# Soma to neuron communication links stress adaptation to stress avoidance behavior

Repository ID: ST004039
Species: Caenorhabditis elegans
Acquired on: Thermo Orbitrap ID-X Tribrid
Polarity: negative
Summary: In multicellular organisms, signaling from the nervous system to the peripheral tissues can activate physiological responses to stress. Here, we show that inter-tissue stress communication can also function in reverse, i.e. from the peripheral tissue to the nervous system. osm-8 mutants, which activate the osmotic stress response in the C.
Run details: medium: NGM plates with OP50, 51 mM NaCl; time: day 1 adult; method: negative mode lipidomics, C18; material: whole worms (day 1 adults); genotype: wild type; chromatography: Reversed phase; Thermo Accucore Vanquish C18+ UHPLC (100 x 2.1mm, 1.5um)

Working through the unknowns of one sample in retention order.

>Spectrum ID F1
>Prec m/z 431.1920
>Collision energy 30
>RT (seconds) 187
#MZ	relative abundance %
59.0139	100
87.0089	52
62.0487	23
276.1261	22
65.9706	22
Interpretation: Ion formula C20H31O10-; adduct and structure open. This scan alone may not settle the call. Estimated probability 0.93. The spectrum may be mixed.
Annotated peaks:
  m/z 59.0139 C2H3O2-
  m/z 87.0089 C3H3O3-

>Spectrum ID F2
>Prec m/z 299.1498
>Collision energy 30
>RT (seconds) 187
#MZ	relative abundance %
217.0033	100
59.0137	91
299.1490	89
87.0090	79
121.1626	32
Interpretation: Tentative composition C15H23O6-. Another ion of the same compound would help confirm this. Estimated probability 0.76. The spectrum may be mixed.
Annotated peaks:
  m/z 59.0137 C2H3O2-
  m/z 87.0090 C3H3O3-
  m/z 299.1490 C15H23O6- (precursor)

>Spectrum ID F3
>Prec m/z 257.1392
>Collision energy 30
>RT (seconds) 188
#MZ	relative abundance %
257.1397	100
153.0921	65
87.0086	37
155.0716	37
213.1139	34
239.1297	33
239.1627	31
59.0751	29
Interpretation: Tentative composition C13H21O5-. Estimated probability 0.87. The spectrum may be mixed.
Annotated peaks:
  m/z 87.0086 C3H3O3- (loss of C10H18O2)
  m/z 153.0921 C9H13O2- (loss of C4H8O3)
  m/z 155.0716 C8H11O3- (loss of C5H10O2)
  m/z 213.1139 C11H17O4- (loss of C2H4O)
  m/z 239.1297 C13H19O4- (loss of H2O)
  m/z 257.1397 C13H21O5- (precursor)

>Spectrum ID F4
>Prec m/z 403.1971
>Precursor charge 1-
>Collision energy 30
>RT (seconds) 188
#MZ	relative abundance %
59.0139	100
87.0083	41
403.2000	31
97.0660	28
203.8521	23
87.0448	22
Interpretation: Tentative composition C19H31O9-. Estimated probability 0.82. The spectrum may be mixed.
Annotated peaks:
  m/z 59.0139 C2H3O2-
  m/z 87.0083 C3H3O3-
  m/z 87.0448 C4H7O2-
  m/z 97.0660 C6H9O-
  m/z 403.2000 C19H31O9- (precursor)

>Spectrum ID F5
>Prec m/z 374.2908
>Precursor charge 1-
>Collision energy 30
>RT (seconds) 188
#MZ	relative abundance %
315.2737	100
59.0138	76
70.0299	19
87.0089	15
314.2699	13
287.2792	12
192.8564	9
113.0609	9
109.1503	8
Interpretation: Tentative composition C20H40NO5-. Estimated probability 0.53.
Annotated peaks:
  m/z 59.0138 C2H3O2-
  m/z 70.0299 C3H4NO-
  m/z 87.0089 C3H3O3-
  m/z 113.0609 C6H9O2-
  m/z 314.2699 C18H36NO3- (loss of C2H4O2)

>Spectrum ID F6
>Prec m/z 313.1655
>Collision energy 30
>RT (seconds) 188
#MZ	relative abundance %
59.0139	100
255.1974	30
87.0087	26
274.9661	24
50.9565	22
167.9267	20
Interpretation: Tentative composition C16H25O6-. This scan alone may not settle the call. Estimated probability 0.88. The spectrum may be mixed.
Annotated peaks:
  m/z 59.0139 C2H3O2-
  m/z 87.0087 C3H3O3-

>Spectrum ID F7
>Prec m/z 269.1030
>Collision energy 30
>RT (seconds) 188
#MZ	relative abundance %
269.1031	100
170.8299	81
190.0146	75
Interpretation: Tentative composition C13H17O6-. This scan alone may not settle the call. The spectrum may be mixed.

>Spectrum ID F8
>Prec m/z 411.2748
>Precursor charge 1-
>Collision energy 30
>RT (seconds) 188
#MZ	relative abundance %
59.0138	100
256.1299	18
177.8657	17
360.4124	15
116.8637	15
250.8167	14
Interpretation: Tentative composition C23H39O6-. Estimated probability 0.65. The spectrum may be mixed.
Annotated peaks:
  m/z 59.0138 C2H3O2-

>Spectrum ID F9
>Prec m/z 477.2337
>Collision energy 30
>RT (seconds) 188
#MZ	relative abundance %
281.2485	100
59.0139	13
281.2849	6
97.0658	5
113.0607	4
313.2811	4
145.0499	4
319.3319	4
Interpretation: Tentative composition C22H37O11-. This scan alone may not settle the call. Estimated probability 0.71. The spectrum may be mixed.
Annotated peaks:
  m/z 59.0139 C2H3O2-
  m/z 97.0658 C6H9O-
  m/z 113.0607 C6H9O2-
  m/z 145.0499 C6H9O4-
  m/z 281.2485 C18H33O2- (loss of C4H4O9)

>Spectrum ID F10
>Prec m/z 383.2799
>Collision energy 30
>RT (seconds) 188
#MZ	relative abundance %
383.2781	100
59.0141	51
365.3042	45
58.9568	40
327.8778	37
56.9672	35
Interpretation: Ion formula C22H39O5-; adduct and structure open. Much of the strong signal is not assigned to this ion. The spectrum may be mixed.

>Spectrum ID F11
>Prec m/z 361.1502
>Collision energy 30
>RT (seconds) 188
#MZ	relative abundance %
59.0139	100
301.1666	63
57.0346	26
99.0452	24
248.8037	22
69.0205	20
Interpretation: Tentative composition C16H25O9-. This scan alone may not settle the call. Estimated probability 0.89. The spectrum may be mixed.
Annotated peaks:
  m/z 57.0346 C3H5O-
  m/z 59.0139 C2H3O2-
  m/z 99.0452 C5H7O2-

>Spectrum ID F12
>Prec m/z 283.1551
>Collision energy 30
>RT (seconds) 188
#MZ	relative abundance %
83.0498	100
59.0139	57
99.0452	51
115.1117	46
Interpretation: Tentative composition C15H23O5-. Estimated probability 0.57. The spectrum may be mixed.
Annotated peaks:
  m/z 59.0139 C2H3O2-
  m/z 83.0498 C5H7O-
  m/z 99.0452 C5H7O2- (loss of C10H16O3)

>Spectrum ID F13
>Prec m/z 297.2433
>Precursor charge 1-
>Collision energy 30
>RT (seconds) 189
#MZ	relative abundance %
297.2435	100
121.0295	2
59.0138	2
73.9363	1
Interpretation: Ion formula C18H33O3-; adduct and structure open.

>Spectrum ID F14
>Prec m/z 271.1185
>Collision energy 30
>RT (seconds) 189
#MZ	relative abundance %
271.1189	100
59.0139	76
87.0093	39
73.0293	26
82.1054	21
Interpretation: Tentative composition C13H19O6-. Estimated probability 0.81. The spectrum may be mixed.
Annotated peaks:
  m/z 59.0139 C2H3O2-
  m/z 73.0293 C3H5O2- (loss of C10H14O4)
  m/z 87.0093 C3H3O3- (loss of C10H16O3)
  m/z 271.1189 C13H19O6- (precursor)

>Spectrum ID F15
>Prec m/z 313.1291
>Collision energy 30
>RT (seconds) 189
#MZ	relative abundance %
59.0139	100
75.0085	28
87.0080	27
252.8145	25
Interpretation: Tentative composition C15H21O7-. This scan alone may not settle the call. Estimated probability 0.85. The spectrum may be mixed.
Annotated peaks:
  m/z 59.0139 C2H3O2-
  m/z 75.0085 C2H3O3-
  m/z 87.0080 C3H3O3-

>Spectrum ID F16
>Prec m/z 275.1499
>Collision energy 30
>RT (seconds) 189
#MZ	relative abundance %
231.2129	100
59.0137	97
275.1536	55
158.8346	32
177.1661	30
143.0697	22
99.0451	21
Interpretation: Tentative composition C13H23O6-. This scan alone may not settle the call. The spectrum may be mixed.
